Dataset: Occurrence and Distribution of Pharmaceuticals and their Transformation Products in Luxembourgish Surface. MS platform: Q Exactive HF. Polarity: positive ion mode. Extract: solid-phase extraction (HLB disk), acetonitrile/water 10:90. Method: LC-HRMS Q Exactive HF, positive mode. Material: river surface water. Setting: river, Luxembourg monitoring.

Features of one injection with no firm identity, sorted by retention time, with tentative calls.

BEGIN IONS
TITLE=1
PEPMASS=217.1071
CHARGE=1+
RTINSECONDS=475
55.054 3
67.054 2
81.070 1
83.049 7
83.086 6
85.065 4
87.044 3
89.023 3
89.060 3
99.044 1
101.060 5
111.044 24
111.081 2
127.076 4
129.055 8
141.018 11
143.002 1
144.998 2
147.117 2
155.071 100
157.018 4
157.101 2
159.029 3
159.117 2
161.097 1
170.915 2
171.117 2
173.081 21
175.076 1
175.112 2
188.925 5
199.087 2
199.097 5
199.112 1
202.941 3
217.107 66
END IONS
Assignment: Likely formula C10H16O5 ([M+H]+, ion C10H17O5+). Confidence 0.81.
Peaks:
217.107 = C10H17O5+ (precursor)
199.097 = C10H15O4+ (loss of H2O)
173.081 = C8H13O4+ (loss of C2H4O)
155.071 = C8H11O3+ (loss of C2H6O2)
129.055 = C6H9O3+ (loss of C4H8O2)
127.076 = C7H11O2+ (loss of C3H6O3)
111.044 = C6H7O2+
101.060 = C5H9O2+
85.065 = C5H9O+
83.086 = C6H11+
83.049 = C5H7O+
Candidates, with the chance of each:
Lactone G (AA-DEG), O=C1CCCCC(=O)OCCOCCO1 as [M+H]+, p=0.21
bis(2-hydroxyethyl) hexanedioate, O=C(CCCCC(=O)OCCO)OCCO as [M+H-H2O]+, p=0.06
other, p=0.73

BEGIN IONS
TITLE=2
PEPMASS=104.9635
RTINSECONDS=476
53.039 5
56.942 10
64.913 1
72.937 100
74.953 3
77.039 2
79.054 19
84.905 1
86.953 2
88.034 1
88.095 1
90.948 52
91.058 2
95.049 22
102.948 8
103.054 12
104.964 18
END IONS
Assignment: Probably not a sample metabolite as such: iron adduct ion, FeCH5O2+. Confidence 0.97.

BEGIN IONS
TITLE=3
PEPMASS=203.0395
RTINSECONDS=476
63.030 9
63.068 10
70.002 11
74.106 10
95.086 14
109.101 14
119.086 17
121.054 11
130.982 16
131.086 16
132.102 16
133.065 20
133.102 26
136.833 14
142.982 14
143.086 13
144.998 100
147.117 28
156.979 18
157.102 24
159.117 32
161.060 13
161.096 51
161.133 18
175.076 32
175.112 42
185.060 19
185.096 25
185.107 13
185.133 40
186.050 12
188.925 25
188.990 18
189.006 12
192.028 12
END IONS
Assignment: Unknown.

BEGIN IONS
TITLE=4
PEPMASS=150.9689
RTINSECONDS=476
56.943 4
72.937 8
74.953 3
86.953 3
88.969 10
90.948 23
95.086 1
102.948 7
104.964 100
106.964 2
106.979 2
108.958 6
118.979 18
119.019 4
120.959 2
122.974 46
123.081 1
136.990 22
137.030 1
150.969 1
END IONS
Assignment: Likely inorganic or metal-containing ion. Confidence 0.80.

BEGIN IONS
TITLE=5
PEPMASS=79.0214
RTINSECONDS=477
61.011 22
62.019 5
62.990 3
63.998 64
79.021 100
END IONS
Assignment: [M+H]+ of C2H6OS: Dimethyl sulfoxide, C[S+](C)[O-]. Confidence 0.90.
Peaks:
79.021 = C2H7OS+ (precursor)
61.011 = C2H5S+ (loss of H2O)
Candidates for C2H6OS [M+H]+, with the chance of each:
Dimethyl sulfoxide, C[S+](C)[O-], p=0.90
other, p=0.10

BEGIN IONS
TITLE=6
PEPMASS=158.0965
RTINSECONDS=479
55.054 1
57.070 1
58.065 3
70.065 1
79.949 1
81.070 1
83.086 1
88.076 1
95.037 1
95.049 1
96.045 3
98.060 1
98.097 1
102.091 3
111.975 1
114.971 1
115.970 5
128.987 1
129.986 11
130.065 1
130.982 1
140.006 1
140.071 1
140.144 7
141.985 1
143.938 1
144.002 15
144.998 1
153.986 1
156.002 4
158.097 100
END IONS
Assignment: Ion formula probably C11H12N+. The call may need more than this one scan.

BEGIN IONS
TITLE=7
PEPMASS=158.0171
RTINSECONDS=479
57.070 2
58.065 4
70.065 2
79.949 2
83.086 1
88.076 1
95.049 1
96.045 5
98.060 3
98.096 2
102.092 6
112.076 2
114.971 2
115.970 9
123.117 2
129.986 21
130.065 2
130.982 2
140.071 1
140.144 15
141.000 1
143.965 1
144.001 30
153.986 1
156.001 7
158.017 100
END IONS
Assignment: Likely metal adduct ion. Confidence 0.65.

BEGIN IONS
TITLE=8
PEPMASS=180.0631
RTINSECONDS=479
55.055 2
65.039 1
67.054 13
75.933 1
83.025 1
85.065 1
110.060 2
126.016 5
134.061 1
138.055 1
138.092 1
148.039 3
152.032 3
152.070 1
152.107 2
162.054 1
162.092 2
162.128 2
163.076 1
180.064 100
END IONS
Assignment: Ion formula probably C7H9F3NO+. Confidence 0.54.
Peaks:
180.064 = C7H9F3NO+ (precursor)
152.032 = C5H5F3NO+ (loss of C2H4)
126.016 = C3H3F3NO+ (loss of C4H6)
110.060 = C6H8NO+ (loss of CHF3)
85.065 = C5H9O+ (loss of C2F3N)
67.054 = C5H7+
65.039 = C5H5+
55.055 = C4H7+
Candidates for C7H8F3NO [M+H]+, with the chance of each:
O=C(N1C=CCCC1)C(F)(F)F (in silico), p=0.13
other, p=0.87

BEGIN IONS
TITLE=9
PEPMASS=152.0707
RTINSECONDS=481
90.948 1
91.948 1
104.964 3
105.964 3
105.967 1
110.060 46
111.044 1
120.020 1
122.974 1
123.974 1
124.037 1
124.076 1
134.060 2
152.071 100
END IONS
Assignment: [M+H]+ of C8H9NO2, probably Acetaminophen, CC(=O)Nc1ccc(O)cc1. Confidence 0.72.
Peaks:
152.071 = C8H10NO2+ (precursor)
134.060 = C8H8NO+ (loss of H2O)
110.060 = C6H8NO+ (loss of C2H2O)
Candidates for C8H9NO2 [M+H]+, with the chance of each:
Acetaminophen, CC(=O)Nc1ccc(O)cc1, p=0.72
2-Acetamidophenol, CC(=O)Nc1ccccc1O, p=0.03
other, p=0.25

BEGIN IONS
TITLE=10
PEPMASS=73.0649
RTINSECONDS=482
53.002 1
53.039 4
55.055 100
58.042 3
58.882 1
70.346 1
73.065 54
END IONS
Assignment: Likely formula C4H8O ([M+H]+, ion C4H9O+). Likely class: Organooxygen compounds. Confidence 0.95.
Peaks:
73.065 = C4H9O+ (precursor)
55.055 = C4H7+ (loss of H2O)
Candidates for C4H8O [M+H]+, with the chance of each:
Butanone, CCC(C)=O, p=0.47
2-methylpropanal, CC(C)C=O, p=0.11
other, p=0.42

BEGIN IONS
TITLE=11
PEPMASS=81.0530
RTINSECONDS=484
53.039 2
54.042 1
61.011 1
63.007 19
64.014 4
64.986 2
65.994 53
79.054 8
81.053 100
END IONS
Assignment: Ion formula probably C5H6N+. What was isolated is the M+1 isotope of that ion.

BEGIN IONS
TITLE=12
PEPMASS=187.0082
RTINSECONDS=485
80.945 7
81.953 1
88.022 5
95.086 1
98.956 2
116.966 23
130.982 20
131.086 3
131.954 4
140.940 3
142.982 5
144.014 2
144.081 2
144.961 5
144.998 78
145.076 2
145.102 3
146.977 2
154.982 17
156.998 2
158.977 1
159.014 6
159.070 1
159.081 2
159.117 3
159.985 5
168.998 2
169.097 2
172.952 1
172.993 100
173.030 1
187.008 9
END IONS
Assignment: Neutral losses: CH4O to 154.982, C2H2O to 144.998.

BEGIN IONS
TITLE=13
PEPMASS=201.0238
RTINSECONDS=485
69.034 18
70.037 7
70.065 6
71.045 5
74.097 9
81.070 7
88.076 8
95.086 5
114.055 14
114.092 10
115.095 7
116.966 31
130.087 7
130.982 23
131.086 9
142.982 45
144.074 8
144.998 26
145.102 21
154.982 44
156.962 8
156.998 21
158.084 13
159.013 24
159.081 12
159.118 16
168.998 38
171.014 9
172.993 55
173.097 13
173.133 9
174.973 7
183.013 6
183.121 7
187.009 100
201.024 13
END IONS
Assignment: Neutral losses: C2H4 to 172.993, CH4O to 168.998, C2H2O to 159.013, C2H6O to 154.982. Low-mass fragments fit 69.034 C4H5O+.

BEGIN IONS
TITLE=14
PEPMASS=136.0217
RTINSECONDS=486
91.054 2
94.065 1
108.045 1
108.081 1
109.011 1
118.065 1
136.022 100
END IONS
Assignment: Ion formula probably C7H6NS+.

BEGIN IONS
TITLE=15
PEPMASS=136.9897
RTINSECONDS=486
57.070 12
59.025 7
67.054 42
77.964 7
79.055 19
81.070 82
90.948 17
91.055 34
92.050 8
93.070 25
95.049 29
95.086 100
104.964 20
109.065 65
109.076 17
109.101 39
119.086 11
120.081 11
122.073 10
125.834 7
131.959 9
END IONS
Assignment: Probably not a sample metabolite as such: iron adduct ion, FeC2H9O3+. This scan alone may not settle the call. Confidence 0.95.

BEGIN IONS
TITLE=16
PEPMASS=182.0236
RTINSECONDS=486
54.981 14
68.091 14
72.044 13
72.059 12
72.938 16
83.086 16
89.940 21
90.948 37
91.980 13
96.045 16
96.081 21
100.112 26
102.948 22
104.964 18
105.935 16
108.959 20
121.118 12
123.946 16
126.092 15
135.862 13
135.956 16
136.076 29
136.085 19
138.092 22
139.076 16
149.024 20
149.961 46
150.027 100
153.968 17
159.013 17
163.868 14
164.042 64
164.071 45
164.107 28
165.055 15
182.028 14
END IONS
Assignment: Probably not a sample metabolite as such: iron adduct ion, FeC4H14O4+. This scan alone may not settle the call. Confidence 0.87.
